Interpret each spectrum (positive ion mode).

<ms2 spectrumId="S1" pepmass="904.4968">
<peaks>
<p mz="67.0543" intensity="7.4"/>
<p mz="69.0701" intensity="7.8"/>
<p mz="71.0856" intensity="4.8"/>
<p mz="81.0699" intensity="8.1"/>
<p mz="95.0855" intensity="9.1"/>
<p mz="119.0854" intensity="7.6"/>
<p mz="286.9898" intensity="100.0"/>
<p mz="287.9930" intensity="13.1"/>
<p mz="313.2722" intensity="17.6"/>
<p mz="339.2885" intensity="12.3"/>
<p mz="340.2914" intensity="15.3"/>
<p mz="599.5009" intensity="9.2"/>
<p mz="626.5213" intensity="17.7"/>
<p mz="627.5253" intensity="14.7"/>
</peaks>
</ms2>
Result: Low-mass fragments fit 119.0854 C9H11+, 95.0855 C7H11+, 81.0699 C6H9+, 69.0701 C5H9+, 67.0543 C5H7+. RT = 866 s Energy setting: 27.5.

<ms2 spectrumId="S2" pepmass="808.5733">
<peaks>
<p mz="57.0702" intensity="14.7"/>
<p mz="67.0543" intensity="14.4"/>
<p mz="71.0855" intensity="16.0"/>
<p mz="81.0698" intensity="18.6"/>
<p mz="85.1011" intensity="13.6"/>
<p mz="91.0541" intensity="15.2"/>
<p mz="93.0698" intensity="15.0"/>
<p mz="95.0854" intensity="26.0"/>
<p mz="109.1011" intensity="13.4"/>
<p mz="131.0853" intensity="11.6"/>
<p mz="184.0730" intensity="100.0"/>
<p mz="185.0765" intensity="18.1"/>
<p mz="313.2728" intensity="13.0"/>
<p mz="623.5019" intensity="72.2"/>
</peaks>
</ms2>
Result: Low-mass fragments fit 131.0853 C10H11+, 109.1011 C8H13+, 95.0854 C7H11+, 93.0698 C7H9+, 91.0541 C7H7+, 85.1011 C6H13+, 81.0698 C6H9+, 71.0855 C5H11+, 67.0543 C5H7+, 57.0702 C4H9+. Often a marker: 91.0541 (benzyl or tropylium); isomers are possible. The spectrum may be mixed. RT = 859 s Energy setting: 27.5.

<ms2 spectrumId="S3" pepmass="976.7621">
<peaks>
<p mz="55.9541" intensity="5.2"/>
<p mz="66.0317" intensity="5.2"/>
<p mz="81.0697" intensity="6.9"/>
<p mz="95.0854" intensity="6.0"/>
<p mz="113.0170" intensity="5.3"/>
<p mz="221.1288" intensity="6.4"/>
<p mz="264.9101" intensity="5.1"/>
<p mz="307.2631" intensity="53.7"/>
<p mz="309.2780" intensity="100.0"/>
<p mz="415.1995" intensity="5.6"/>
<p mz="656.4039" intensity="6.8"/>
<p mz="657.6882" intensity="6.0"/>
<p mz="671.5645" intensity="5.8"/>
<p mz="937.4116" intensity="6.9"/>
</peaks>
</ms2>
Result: Low-mass fragments fit 95.0854 C7H11+, 81.0697 C6H9+. RT = 868 s Energy setting: 27.5.

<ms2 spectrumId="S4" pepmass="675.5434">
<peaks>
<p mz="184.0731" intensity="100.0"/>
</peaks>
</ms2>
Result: C37H76N2O6P+; most likely C37H75N2O6P as [M+H]+. No structure assigned. A better scan would help confirm this. RT = 873 s Energy setting: 27.5.

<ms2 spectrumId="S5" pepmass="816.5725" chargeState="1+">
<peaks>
<p mz="67.0542" intensity="4.5" annotation="C5H7+"/>
<p mz="69.0700" intensity="3.8"/>
<p mz="81.0697" intensity="15.1" annotation="C6H9+"/>
<p mz="95.0853" intensity="11.1" annotation="C7H11+"/>
<p mz="97.1012" intensity="10.0" annotation="C7H13+"/>
<p mz="107.0852" intensity="3.5"/>
<p mz="109.1008" intensity="4.9" annotation="C8H13+"/>
<p mz="121.1009" intensity="4.6" annotation="C9H13+"/>
<p mz="184.0731" intensity="87.0"/>
<p mz="337.2733" intensity="17.2" annotation="C21H37O3+"/>
<p mz="339.2887" intensity="100.0" annotation="C21H39O3+"/>
<p mz="363.2879" intensity="83.4" annotation="C23H39O3+"/>
<p mz="365.3029" intensity="17.5"/>
<p mz="627.5222" intensity="3.8"/>
</peaks>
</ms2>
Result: C44H83NO10P+; most likely C44H82NO10P as [M+H]+. No structure assigned. RT = 878 s Energy setting: 27.5.

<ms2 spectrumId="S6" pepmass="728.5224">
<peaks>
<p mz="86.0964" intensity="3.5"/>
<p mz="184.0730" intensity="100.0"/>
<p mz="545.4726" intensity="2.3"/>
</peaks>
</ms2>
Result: Best ion formula, uncertain: C40H75NO8P+. RT = 859 s Energy setting: 27.5.

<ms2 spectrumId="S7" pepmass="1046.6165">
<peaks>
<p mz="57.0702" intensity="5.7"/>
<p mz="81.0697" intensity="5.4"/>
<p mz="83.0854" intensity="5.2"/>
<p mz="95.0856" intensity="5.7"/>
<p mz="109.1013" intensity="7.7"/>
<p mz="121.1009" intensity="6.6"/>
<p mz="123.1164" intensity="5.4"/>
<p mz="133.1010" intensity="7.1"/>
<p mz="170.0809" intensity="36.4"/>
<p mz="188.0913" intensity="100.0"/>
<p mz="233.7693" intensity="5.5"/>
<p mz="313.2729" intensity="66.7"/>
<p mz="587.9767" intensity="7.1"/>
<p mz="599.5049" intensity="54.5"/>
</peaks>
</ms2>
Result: Low-mass fragments fit 170.0809 C8H12NO3+, 133.1010 C10H13+, 123.1164 C9H15+, 121.1009 C9H13+, 109.1013 C8H13+, 95.0856 C7H11+, 83.0854 C6H11+, 81.0697 C6H9+, 57.0702 C4H9+. RT = 866 s Energy setting: 27.5.

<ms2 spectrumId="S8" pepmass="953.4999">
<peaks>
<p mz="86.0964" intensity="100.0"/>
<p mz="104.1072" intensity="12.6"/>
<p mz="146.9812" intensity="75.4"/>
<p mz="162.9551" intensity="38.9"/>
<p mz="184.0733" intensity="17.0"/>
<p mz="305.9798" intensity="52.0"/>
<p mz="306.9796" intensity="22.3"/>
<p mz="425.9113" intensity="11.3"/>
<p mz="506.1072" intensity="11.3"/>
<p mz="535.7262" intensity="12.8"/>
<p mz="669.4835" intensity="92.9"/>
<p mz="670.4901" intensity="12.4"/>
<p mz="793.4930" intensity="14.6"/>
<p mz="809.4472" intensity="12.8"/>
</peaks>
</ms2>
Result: Low-mass fragments fit 104.1072 C5H14NO+, 86.0964 C5H12N+. RT = 858 s Energy setting: 27.5.

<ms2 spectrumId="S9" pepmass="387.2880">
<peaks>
<p mz="67.0543" intensity="68.9" annotation="C5H7+"/>
<p mz="69.0700" intensity="50.1" annotation="C5H9+"/>
<p mz="79.0542" intensity="66.0" annotation="C6H7+"/>
<p mz="81.0699" intensity="92.3" annotation="C6H9+"/>
<p mz="91.0543" intensity="73.7" annotation="C7H7+"/>
<p mz="93.0698" intensity="100.0" annotation="C7H9+"/>
<p mz="95.0856" intensity="83.2" annotation="C7H11+"/>
<p mz="105.0699" intensity="79.2" annotation="C8H9+"/>
<p mz="107.0855" intensity="52.1" annotation="C8H11+"/>
<p mz="119.0855" intensity="62.5" annotation="C9H11+"/>
<p mz="129.0544" intensity="88.3" annotation="C6H9O3+"/>
<p mz="133.1008" intensity="43.2" annotation="C10H13+"/>
<p mz="147.0647" intensity="55.0"/>
<p mz="387.2888" intensity="68.1" annotation="precursor"/>
</peaks>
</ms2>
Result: A weak lead: MG 22:5, C25H40O4, [M+H-H2O]+. RT = 879 s Energy setting: 27.5.

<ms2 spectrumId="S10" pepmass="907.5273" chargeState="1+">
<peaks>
<p mz="81.0698" intensity="2.4"/>
<p mz="95.0855" intensity="2.8"/>
<p mz="184.0729" intensity="13.5"/>
<p mz="203.0523" intensity="2.2"/>
<p mz="265.0080" intensity="3.3"/>
<p mz="283.0182" intensity="100.0" annotation="C6H13NaO9P+"/>
<p mz="339.2886" intensity="7.2" annotation="C21H39O3+"/>
<p mz="625.5185" intensity="4.9" annotation="C41H69O4+"/>
<p mz="647.4991" intensity="11.0"/>
</peaks>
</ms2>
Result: Best ion formula, uncertain: C47H81NaO13P+. RT = 878 s Energy setting: 27.5.

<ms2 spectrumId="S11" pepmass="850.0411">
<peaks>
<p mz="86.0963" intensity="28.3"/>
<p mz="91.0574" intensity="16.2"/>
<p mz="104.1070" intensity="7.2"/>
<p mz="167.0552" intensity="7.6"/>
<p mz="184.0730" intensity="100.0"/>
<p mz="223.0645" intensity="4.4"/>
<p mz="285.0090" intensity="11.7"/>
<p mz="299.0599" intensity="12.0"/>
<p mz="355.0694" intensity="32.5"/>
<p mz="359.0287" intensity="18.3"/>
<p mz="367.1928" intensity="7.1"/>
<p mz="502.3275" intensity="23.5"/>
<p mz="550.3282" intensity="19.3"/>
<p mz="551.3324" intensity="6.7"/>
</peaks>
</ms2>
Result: Low-mass fragments fit 104.1070 C5H14NO+, 86.0963 C5H12N+. The spectrum may be mixed. RT = 854 s Energy setting: 27.5.

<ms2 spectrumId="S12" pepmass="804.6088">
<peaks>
<p mz="86.0963" intensity="4.0" annotation="C5H12N+"/>
<p mz="184.0730" intensity="100.0"/>
</peaks>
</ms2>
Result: C44H87NO9P+; most likely C44H86NO9P as [M+H]+. No structure assigned. The spectrum may be mixed. RT = 860 s Energy setting: 27.5.

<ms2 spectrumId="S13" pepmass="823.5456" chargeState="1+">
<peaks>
<p mz="67.0543" intensity="6.3" annotation="C5H7+"/>
<p mz="69.0700" intensity="6.7" annotation="C5H9+"/>
<p mz="81.0698" intensity="11.5" annotation="C6H9+"/>
<p mz="83.0855" intensity="6.9" annotation="C6H11+"/>
<p mz="91.0543" intensity="3.4"/>
<p mz="95.0855" intensity="9.5" annotation="C7H11+"/>
<p mz="97.1010" intensity="3.7"/>
<p mz="109.1012" intensity="6.3" annotation="C8H13+"/>
<p mz="119.0854" intensity="3.5"/>
<p mz="121.1011" intensity="7.3" annotation="C9H13+"/>
<p mz="135.1164" intensity="6.4" annotation="C10H15+"/>
<p mz="184.0731" intensity="21.9"/>
<p mz="339.2886" intensity="100.0" annotation="C21H39O3+"/>
<p mz="387.2886" intensity="30.3" annotation="C25H39O3+"/>
</peaks>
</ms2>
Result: Best ion formula, uncertain: C46H80O10P+. RT = 878 s Energy setting: 27.5.

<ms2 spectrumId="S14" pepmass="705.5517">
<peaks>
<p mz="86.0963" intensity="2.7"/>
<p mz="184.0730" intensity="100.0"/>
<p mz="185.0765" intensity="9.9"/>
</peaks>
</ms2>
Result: C38H78N2O7P+; most likely C38H77N2O7P as [M+H]+. No structure assigned. The spectrum may be mixed. RT = 857 s Energy setting: 27.5.

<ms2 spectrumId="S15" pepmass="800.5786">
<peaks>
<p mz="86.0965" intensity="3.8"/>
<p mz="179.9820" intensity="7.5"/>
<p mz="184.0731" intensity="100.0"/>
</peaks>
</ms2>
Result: Probably PC 36:3;O, C44H82NO9P, as [M+H]+. RT = 877 s Energy setting: 27.5.

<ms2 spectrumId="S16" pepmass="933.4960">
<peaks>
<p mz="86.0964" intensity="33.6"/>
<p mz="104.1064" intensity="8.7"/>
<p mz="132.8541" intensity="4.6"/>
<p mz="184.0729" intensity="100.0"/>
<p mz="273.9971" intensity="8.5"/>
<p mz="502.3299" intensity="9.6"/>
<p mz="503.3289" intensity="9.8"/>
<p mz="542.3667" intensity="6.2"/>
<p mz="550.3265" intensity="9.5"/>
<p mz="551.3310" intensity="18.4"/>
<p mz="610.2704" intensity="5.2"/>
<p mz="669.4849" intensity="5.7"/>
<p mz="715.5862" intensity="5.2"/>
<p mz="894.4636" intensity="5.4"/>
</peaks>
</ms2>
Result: Low-mass fragments fit 104.1064 C5H14NO+, 86.0964 C5H12N+. RT = 861 s Energy setting: 27.5.

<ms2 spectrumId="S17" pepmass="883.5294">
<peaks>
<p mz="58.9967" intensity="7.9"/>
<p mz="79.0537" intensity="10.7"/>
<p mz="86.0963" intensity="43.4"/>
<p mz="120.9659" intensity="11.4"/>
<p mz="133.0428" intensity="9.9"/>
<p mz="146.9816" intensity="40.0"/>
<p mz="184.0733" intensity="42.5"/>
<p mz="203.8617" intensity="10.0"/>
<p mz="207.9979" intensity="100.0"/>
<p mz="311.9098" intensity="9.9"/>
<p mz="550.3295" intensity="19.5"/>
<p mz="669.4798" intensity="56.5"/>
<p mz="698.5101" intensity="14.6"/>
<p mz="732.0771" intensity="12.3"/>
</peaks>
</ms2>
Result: Low-mass fragments fit 86.0963 C5H12N+, 79.0537 C6H7+. RT = 856 s Energy setting: 27.5.

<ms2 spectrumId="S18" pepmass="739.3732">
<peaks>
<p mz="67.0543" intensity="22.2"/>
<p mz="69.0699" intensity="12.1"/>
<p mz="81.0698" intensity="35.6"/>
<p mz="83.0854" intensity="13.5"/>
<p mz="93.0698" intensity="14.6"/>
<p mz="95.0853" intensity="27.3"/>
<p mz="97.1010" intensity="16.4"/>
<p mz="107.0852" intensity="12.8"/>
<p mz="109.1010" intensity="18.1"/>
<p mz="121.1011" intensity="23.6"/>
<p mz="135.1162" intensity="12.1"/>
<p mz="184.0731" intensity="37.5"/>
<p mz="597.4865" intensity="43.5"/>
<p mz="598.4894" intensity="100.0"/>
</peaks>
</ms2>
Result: Low-mass fragments fit 135.1162 C10H15+, 121.1011 C9H13+, 109.1010 C8H13+, 107.0852 C8H11+, 97.1010 C7H13+, 95.0853 C7H11+, 93.0698 C7H9+, 83.0854 C6H11+, 81.0698 C6H9+, 69.0699 C5H9+, 67.0543 C5H7+. The spectrum may be mixed. RT = 872 s Energy setting: 27.5.

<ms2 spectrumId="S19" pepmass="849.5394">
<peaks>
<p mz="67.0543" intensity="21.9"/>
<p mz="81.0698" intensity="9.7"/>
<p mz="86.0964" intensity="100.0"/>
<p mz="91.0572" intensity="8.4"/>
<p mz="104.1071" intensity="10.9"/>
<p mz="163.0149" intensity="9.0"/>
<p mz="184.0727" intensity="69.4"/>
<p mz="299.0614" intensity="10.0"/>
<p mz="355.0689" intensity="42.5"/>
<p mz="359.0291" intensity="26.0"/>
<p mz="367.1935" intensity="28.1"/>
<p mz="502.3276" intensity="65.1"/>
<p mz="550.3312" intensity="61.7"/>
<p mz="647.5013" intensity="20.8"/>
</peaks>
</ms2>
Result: Low-mass fragments fit 104.1071 C5H14NO+, 86.0964 C5H12N+, 81.0698 C6H9+, 67.0543 C5H7+. The spectrum may be mixed. RT = 855 s Energy setting: 27.5.

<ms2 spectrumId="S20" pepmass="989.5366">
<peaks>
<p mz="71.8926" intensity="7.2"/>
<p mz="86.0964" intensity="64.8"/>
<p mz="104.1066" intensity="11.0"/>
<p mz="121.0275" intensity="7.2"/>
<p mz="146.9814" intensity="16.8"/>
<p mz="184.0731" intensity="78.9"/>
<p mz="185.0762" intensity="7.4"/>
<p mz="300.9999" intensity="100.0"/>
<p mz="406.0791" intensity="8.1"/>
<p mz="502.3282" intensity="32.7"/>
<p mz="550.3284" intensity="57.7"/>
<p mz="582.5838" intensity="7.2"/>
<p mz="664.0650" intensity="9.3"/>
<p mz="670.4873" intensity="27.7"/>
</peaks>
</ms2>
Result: Low-mass fragments fit 104.1066 C5H14NO+, 86.0964 C5H12N+. RT = 855 s Energy setting: 27.5.

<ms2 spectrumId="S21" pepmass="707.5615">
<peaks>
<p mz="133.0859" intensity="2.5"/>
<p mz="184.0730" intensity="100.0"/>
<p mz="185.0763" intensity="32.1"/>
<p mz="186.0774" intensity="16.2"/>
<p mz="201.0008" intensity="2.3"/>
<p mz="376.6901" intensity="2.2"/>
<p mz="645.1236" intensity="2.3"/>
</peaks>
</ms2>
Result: Best ion formula, uncertain: C38H78N2O7P+. The selected precursor is its M+2 isotope peak. RT = 862 s Energy setting: 27.5.

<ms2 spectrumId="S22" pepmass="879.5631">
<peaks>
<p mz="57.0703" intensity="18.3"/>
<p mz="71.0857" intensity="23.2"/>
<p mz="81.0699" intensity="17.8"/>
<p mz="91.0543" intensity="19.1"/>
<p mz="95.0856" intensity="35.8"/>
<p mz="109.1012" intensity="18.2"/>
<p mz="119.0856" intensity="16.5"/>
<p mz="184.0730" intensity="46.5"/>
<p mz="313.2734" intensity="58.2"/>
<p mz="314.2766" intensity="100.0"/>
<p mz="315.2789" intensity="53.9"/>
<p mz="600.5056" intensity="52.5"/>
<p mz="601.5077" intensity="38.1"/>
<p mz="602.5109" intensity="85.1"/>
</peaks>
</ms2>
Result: Low-mass fragments fit 119.0856 C9H11+, 109.1012 C8H13+, 95.0856 C7H11+, 91.0543 C7H7+, 81.0699 C6H9+, 71.0857 C5H11+, 57.0703 C4H9+. Often a marker: 91.0543 (benzyl or tropylium); isomers are possible. RT = 866 s Energy setting: 27.5.

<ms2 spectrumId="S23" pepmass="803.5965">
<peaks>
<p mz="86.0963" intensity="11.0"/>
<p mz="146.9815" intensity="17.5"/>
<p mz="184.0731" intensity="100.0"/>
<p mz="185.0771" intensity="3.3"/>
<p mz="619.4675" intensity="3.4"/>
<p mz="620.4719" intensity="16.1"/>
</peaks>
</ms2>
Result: Probably PC 36:2;O, C44H84NO9P, as [M+H]+. The selected precursor is its M+1 isotope peak. The spectrum may be mixed. RT = 867 s Energy setting: 27.5.

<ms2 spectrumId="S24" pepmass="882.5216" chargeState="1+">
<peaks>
<p mz="86.0963" intensity="4.6" annotation="C5H12N+"/>
<p mz="110.0214" intensity="5.3" annotation="C3H5NNaO2+"/>
<p mz="120.9661" intensity="6.7"/>
<p mz="184.0731" intensity="37.4"/>
<p mz="207.9976" intensity="66.1" annotation="C3H8NNaO6P+"/>
<p mz="283.0181" intensity="100.0" annotation="C6H13NaO9P+"/>
<p mz="284.0233" intensity="6.7"/>
<p mz="313.2733" intensity="5.0" annotation="C19H37O3+"/>
<p mz="527.8245" intensity="3.4"/>
<p mz="621.4872" intensity="4.2" annotation="C41H65O4+"/>
<p mz="622.4876" intensity="5.8"/>
<p mz="657.6719" intensity="3.4"/>
<p mz="697.5076" intensity="5.5"/>
<p mz="708.1278" intensity="3.3"/>
</peaks>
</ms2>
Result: Probably PS 42:8, C48H78NO10P, as [M+Na]+. This ion alone may not settle the call. RT = 859 s Energy setting: 27.5.

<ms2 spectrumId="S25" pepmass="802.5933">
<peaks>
<p mz="81.0698" intensity="4.0" annotation="C6H9+"/>
<p mz="86.0964" intensity="38.9" annotation="C5H12N+"/>
<p mz="95.0852" intensity="2.9"/>
<p mz="146.9815" intensity="76.4"/>
<p mz="164.9922" intensity="2.8"/>
<p mz="184.0731" intensity="100.0"/>
<p mz="311.2578" intensity="8.1" annotation="C19H35O3+"/>
<p mz="489.2343" intensity="4.4"/>
<p mz="597.4865" intensity="10.2"/>
<p mz="619.4685" intensity="80.0" annotation="C34H68O7P+"/>
<p mz="620.4728" intensity="5.7"/>
<p mz="743.4642" intensity="9.5"/>
</peaks>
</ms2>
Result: A weak lead: PC 36:2;O, C44H84NO9P, [M+H]+. This spectrum alone may not be enough to confirm it. The spectrum may be mixed. RT = 869 s Energy setting: 27.5.

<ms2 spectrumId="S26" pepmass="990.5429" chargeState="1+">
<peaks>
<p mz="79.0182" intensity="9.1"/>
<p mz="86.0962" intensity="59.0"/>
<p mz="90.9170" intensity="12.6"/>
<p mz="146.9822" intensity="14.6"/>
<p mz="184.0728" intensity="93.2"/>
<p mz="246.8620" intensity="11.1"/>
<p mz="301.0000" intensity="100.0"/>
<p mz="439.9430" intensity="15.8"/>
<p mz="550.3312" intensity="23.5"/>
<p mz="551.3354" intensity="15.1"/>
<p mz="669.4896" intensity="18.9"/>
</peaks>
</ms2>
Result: Low-mass fragments fit 86.0962 C5H12N+, 79.0182 C5H3O+. RT = 858 s Energy setting: 27.5.

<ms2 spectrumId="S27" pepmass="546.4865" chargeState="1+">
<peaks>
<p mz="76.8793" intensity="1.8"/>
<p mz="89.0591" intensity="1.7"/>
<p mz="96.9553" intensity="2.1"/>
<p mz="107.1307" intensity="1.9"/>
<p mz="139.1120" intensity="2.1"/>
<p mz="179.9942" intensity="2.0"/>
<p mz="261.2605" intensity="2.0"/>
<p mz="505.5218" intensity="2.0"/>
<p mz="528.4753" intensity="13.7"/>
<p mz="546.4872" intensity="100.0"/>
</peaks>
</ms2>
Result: Losses from the precursor: H2O to 528.4753. Candidate ion formulas, none certain: C35H64NO3+ 0.92. If right, neutral C35H63NO3, [M+H]+. Assuming C35H64NO3+: assigned ions: 528.4753 C35H62NO2+, 139.1120 C9H15O+. RT = 874 s Energy setting: 27.5.

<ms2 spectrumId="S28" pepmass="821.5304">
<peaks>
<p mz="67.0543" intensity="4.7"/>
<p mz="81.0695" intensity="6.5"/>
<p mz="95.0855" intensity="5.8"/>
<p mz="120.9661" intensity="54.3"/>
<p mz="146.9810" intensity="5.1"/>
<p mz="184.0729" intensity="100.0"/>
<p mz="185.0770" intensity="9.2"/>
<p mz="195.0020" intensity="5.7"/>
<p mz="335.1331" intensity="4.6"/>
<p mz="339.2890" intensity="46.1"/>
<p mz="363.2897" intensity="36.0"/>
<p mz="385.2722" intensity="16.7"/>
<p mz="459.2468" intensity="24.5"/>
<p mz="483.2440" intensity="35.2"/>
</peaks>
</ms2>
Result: Low-mass fragments fit 95.0855 C7H11+, 81.0695 C6H9+. RT = 879 s Energy setting: 27.5.

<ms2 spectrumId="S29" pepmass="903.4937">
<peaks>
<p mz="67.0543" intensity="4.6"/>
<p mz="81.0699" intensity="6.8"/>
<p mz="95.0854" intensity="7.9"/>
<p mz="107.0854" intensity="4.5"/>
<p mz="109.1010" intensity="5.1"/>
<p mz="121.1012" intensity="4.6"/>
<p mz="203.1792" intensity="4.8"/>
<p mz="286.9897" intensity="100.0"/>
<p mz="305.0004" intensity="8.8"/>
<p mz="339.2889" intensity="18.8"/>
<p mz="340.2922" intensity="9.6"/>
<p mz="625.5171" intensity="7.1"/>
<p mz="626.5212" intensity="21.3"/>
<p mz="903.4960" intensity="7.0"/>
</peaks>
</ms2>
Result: Low-mass fragments fit 109.1010 C8H13+, 95.0854 C7H11+, 81.0699 C6H9+. RT = 865 s Energy setting: 27.5.

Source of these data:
Acquired on: Thermo Q Exactive Orbitrap
Method: positive mode
Run type: pooled QC
Run details: chromatography: Reversed phase; Imtakt Cadenza CD-C18 (150 x 2.1mm, 3um); sample source: Heart; treatment: Control Diet; genotype: CHCHD10 S55L Het
Study: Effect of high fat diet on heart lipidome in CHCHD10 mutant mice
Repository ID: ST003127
